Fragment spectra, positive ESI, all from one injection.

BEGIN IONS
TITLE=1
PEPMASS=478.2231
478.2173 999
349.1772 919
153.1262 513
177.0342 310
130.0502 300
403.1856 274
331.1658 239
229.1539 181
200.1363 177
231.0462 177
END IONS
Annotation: Neutral losses: C5H7NO3 to 349.1772. No formula scored well. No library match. Observed at 135 s.

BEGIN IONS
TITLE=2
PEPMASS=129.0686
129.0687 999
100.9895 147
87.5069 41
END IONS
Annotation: Best ion formula, uncertain: C10H9+. This scan alone may not settle the call. Observed at 158 s.

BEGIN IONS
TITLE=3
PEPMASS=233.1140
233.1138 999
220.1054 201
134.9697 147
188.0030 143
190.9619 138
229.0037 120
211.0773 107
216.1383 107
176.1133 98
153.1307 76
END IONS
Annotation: Composition C12H18NaO3+; not identified further. This ion alone may not settle the call. Observed at 160 s.

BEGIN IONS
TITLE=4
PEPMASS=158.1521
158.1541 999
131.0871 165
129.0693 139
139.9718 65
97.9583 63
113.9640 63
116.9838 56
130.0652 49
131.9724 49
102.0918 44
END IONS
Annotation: No formula scored well. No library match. Observed at 179 s.

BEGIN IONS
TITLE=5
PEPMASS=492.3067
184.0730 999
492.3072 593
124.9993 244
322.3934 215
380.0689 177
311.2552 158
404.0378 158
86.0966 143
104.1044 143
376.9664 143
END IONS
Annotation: A weak lead: LPC 16:2, C24H46NO7P, [M+H]+. Observed at 219 s.

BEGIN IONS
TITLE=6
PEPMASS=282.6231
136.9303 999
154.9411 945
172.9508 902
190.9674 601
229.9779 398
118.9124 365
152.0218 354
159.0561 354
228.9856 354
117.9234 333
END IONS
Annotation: No formula scored well. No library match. Observed at 243 s.

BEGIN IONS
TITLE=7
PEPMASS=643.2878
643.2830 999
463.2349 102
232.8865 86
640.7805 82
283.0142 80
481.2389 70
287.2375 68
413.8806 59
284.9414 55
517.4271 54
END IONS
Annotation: Best ion formula, uncertain: C29H49NaO12P+. This ion alone may not settle the call. Observed at 248 s.

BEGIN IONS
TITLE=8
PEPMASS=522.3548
184.0727 999 C5H15NO4P+
522.3546 790 C26H53NO7P+ precursor
339.2882 113 C21H39O3+
185.0739 76
124.9980 60 C2H6O4P+
519.3166 49
520.3309 25
86.0974 23
498.4810 21
390.8898 19
END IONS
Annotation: Composition C26H53NO7P+; not identified further. Likely class: Glycerophospholipids. This scan alone may not settle the call. Observed at 265 s.

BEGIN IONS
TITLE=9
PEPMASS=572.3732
572.3682 999 C30H55NO7P+ precursor
184.0719 972 C5H15NO4P+
389.3016 312 C25H41O3+
124.9974 165
104.1035 152
390.3112 104
315.2629 92
106.0489 89 C3H8NO3+
163.1549 77
107.0905 70
END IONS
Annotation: A weak lead: LPC 22:4, C30H54NO7P, [M+H]+. This scan alone may not settle the call. Observed at 287 s.

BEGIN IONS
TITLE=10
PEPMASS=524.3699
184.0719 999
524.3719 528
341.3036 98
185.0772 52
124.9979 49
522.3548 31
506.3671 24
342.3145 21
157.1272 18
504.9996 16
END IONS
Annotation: No formula scored well. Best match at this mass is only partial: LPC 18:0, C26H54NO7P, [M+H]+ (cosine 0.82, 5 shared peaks). Observed at 311 s.

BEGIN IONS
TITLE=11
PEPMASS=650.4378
184.0727 999 C5H15NO4P+
650.4375 802 C33H65NO9P+ precursor
185.0756 111
467.3663 48
467.3232 43
126.0559 37
129.0190 37
419.0625 37
184.0195 36
87.0421 31
END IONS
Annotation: A weak lead: PC 25:1;O, C33H64NO9P, [M+H]+. This scan alone may not settle the call. Observed at 355 s.

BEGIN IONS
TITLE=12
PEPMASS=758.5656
184.0730 999 C5H15NO4P+
758.5666 424 C42H81NO8P+ precursor
755.5447 53
469.7849 39
146.9815 34
274.0933 33
185.0772 30
577.5106 30
515.3312 27
171.0601 26
END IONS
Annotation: C42H81NO8P+; most likely C42H80NO8P as [M+H]+. No structure assigned. Observed at 377 s.

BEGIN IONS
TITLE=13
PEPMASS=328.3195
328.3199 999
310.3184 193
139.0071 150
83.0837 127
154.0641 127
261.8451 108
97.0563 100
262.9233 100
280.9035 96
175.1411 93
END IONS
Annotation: Best ion formula, uncertain: C20H42NO2+. This scan alone may not settle the call. Observed at 434 s.

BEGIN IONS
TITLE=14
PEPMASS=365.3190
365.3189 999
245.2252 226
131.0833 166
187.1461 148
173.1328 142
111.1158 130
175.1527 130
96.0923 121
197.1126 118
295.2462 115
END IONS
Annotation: Fragments with one fitting formula: 111.1158 C8H15+. No formula scored well. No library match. Observed at 436 s.

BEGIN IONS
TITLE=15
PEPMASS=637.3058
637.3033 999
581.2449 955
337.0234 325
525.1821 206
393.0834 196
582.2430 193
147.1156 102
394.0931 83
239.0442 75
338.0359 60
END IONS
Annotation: Best ion formula, uncertain: C33H51O8P2+. Observed at 464 s.

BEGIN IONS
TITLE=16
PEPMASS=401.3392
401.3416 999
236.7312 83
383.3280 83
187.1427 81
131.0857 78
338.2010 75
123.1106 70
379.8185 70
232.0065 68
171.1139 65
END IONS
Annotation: Best ion formula, uncertain: C27H45O2+. Observed at 522 s.

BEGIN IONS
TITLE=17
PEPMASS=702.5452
184.0728 999 C5H15NO4P+
313.2735 320 C19H37O3+
702.5349 221 C39H77NO7P+ precursor
339.2724 68
390.2808 58
97.0640 53 C6H9O+
561.5171 46 C37H69O3+
81.0708 45
278.2495 41
364.2672 40
END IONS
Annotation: Composition C39H77NO7P+; not identified further. Likely class: Glycerophospholipids. This scan alone may not settle the call. Observed at 565 s.

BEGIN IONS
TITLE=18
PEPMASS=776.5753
184.0725 999 C5H15NO4P+
776.5775 329 C42H83NO9P+ precursor
185.0740 63
774.5381 34
774.5765 33
124.9995 32
366.1399 21
133.1044 20
449.5013 19
307.3072 18
END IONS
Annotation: A weak lead: PC 34:1;O, C42H82NO9P, [M+H]+. Observed at 577 s.

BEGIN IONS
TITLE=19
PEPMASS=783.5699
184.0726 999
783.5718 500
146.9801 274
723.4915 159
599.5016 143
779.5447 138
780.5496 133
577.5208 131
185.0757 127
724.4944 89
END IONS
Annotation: Composition C42H82NNaO8P+; not identified further. Likely class: Glycerophospholipids. The selected precursor is its M+1 isotope peak. Observed at 607 s.

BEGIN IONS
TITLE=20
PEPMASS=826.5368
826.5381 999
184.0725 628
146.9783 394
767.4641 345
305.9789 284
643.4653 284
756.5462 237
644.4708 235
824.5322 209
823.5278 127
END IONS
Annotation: A weak lead: PC 40:9;O, C48H78NO9P, [M+H-H2O]+. Observed at 619 s.

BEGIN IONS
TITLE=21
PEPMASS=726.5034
184.0725 999 C5H15NO4P+
726.5038 97 C40H73NO8P+ precursor
124.9990 41 C2H6O4P+
146.9802 30
185.0753 29
667.4317 21
543.4398 19
104.1059 10
521.4604 10
END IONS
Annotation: Likely the lipid PC 32:4 (C40H72NO8P, [M+H]+). Observed at 632 s.

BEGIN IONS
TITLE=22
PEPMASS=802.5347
802.5363 999 C44H78NNaO8P+ precursor
184.0710 937
619.4694 340
743.4588 193 C41H69NaO8P+ loss of C3H9N
146.9802 173 C2H5NaO4P+
744.4719 150
86.0974 98
620.4593 73
745.4836 62
117.0775 58
END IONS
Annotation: Best ion formula, uncertain: C44H78NNaO8P+. Likely class: Glycerophospholipids. Observed at 637 s.

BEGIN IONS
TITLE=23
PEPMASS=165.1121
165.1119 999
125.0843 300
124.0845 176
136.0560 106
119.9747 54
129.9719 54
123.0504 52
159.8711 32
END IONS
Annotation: Best ion formula, uncertain: C8H13N4+. This scan alone may not settle the call. Observed at 769 s.

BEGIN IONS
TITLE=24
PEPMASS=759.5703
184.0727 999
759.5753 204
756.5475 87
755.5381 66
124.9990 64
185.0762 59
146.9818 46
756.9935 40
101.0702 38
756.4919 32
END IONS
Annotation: Likely the lipid PC 34:2 (C42H80NO8P, [M+H]+). The selected precursor is its M+1 isotope peak. Observed at 789 s.

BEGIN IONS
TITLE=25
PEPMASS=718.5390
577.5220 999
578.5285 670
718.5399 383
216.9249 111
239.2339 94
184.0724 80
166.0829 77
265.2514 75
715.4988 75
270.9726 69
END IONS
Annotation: Composition C39H77NO8P+; not identified further. This scan alone may not settle the call. Observed at 836 s.

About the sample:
Organism or sample type: Mus musculus
Mass spectrometer: maXis
Data set: CalTech murine model autism study
Keywords: mouse, autism, fecal, brain, placenta, intestine
Repository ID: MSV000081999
